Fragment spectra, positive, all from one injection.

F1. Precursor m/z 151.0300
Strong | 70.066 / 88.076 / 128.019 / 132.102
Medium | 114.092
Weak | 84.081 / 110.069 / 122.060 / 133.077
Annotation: Tentative composition C5H8N2NaS+. This ion alone may not settle the call. Retention time: 14 s.

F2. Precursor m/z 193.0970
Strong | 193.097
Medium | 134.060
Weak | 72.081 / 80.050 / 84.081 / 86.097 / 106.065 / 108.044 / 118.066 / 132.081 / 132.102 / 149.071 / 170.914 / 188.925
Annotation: Tentatively 3-Hydroxycotinine, CN1C(=O)C(O)CC1c1cccnc1 (C10H12N2O2, [M+H]+). Retention time: 18 s.
Peak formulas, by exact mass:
72.081 C4H10N+
80.050 C5H6N+
84.081 C5H10N+
106.065 C7H8N+
108.044 C6H6NO+
118.066 C8H8N+
132.081 C9H10N+
134.060 C8H8NO+
149.071 C8H9N2O+
193.097 C10H13N2O2+ (precursor)
Chance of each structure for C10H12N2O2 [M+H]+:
3-Hydroxycotinine, CN1C(=O)C(O)CC1c1cccnc1: 0.53
4-hydroxy-1-methyl-5-pyridin-3-ylpyrrolidin-2-one, CN1C(=O)CC(O)C1c1cccnc1: 0.09
something else: 0.38

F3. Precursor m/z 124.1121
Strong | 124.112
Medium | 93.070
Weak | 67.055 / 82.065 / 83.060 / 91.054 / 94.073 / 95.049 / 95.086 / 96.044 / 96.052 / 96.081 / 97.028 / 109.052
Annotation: Ion formula C8H14N+; adduct and structure open. Retention time: 23 s.

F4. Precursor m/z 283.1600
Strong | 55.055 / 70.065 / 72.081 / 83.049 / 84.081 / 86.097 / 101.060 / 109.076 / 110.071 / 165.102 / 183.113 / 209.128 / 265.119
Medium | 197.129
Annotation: Low-mass fragments fit 165.102 C9H13N2O+, 110.071 C5H8N3+, 109.076 C6H9N2+, 86.097 C5H12N+, 84.081 C5H10N+, 83.049 C5H7O+, 72.081 C4H10N+, 70.065 C4H8N+, 55.055 C4H7+. Often a marker: 110.071 (histidine immonium), 86.097 (leucine or isoleucine immonium), 84.081 (lysine or pipecolate immonium); isomers are possible. Formula: undetermined. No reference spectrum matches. Retention time: 25 s.

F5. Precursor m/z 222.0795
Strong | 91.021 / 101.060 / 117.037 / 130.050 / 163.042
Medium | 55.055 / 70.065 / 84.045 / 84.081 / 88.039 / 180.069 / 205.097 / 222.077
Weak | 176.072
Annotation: Tentatively N-Acetyl-S- (3-hydroxypropyl)-cysteine, CC(=O)NC(CSCCCO)C(=O)O (C8H15NO4S, [M+H]+). Retention time: 32 s.
Peak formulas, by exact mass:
55.055 C4H7+
70.065 C4H8N+
84.045 C4H6NO+
84.081 C5H10N+
88.039 C3H6NO2+
91.021 C3H7OS+
101.060 C5H9O2+
117.037 C5H9OS+
130.050 C5H8NO3+
163.042 C6H11O3S+
180.069 C6H14NO3S+
222.077 C8H16NO4S+ (precursor)
Chance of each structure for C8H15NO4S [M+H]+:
N-Acetyl-S- (3-hydroxypropyl)-cysteine, CC(=O)NC(CSCCCO)C(=O)O: 0.52
N-Acetyl-S-(2-hydroxypropyl)-cysteine, CC(=O)NC(CSCC(C)O)C(=O)O: 0.03
something else: 0.45

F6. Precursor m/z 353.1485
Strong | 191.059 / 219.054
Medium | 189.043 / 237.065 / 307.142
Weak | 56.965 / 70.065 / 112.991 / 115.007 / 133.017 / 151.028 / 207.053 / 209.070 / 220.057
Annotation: Precursor loses CH2O2 to 307.142. Low-mass fragments fit 70.065 C4H8N+. Ranked ion formulas (unconfirmed): C12H25N4O6S+ 0.45. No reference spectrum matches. Retention time: 37 s.

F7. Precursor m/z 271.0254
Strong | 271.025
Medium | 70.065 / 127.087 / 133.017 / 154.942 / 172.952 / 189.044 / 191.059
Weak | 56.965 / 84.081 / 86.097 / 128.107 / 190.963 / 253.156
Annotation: Precursor loses HPO3 to 191.059. Low-mass fragments fit 70.065 C4H8N+. Often a marker: 70.065 (proline immonium); isomers are possible. Formula: undetermined. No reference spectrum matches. Retention time: 39 s.

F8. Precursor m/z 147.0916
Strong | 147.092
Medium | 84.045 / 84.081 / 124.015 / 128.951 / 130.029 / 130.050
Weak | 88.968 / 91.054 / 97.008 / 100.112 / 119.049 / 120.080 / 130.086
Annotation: Tentative composition C9H11N2+. This ion alone may not settle the call. Retention time: 45 s.

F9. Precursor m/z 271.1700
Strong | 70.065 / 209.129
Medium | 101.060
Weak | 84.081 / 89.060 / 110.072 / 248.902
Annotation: Low-mass fragments fit 101.060 C5H9O2+, 89.060 C4H9O2+, 84.081 C5H10N+, 70.065 C4H8N+. Often a marker: 70.065 (proline immonium); isomers are possible. Formula: undetermined. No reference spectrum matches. Retention time: 54 s.

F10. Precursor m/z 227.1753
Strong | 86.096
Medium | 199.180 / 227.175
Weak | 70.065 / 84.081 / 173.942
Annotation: Tentatively Leucylleucine, CC(C)CC(N)C(=O)NC(CC(C)C)C(=O)O or a related isomer (C12H24N2O3, [M+H-H2O]+). Likely class: Carboxylic acids and derivatives. Retention time: 112 s.
Peak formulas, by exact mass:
70.065 C4H8N+
84.081 C5H10N+
86.096 C5H12N+
199.180 C11H23N2O+
227.175 C12H23N2O2+ (precursor)
Chance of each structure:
Leucylleucine, CC(C)CC(N)C(=O)NC(CC(C)C)C(=O)O as [M+H-H2O]+: 0.14
Cyclo(L-leucyl-leucyl), CC(C)CC1NC(=O)C(CC(C)C)NC1=O as [M+H]+: 0.14
something else: 0.72

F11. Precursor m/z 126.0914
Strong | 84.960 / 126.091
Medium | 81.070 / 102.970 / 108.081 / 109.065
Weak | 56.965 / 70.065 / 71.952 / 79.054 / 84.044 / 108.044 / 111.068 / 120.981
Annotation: Ion formula C7H12NO+; adduct and structure open. Retention time: 131 s.

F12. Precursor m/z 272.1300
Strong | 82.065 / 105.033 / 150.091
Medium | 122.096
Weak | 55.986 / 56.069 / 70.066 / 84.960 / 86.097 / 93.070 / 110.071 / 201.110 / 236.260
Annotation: Low-mass fragments fit 150.091 C9H12NO+, 122.096 C8H12N+, 93.070 C7H9+, 86.097 C5H12N+, 82.065 C5H8N+, 70.066 C4H8N+. Formula: undetermined. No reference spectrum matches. Retention time: 152 s.

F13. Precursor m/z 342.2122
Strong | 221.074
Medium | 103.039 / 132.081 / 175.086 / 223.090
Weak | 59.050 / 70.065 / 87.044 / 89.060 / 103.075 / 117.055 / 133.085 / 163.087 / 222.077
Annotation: Ion formula C14H32NO8+; adduct and structure open. A better scan would help confirm this. Some main peaks are unassigned, so the spectrum may be mixed. Retention time: 162 s.

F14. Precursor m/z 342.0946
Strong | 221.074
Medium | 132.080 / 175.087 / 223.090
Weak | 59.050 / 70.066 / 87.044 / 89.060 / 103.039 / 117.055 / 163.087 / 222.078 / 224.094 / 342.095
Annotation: Tentative composition C16H17NNaO6+. This ion alone may not settle the call. Some main peaks are unassigned, so the spectrum may be mixed. Retention time: 163 s.

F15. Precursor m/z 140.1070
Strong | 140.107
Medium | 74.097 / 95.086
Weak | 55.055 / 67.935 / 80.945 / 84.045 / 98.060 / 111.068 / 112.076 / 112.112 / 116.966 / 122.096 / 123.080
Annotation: Ion C8H14NO+, likely [M+H]+ of C8H13NO; structure open. Retention time: 173 s.
Peak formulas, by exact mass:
55.055 C4H7+
74.097 C4H12N+
84.045 C4H6NO+
95.086 C7H11+
98.060 C5H8NO+
112.076 C6H10NO+
112.112 C7H14N+
122.096 C8H12N+
123.080 C8H11O+
140.107 C8H14NO+ (precursor)

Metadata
Organism or sample type: Homo sapiens
Acquired on: Q Exactive
Study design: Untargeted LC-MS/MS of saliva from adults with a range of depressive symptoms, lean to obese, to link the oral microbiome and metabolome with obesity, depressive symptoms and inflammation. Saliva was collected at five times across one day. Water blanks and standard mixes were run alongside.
Material: saliva
Time: 19:00 h
Extract: 80% methanol
Data set: SEED - Saliva Dataset
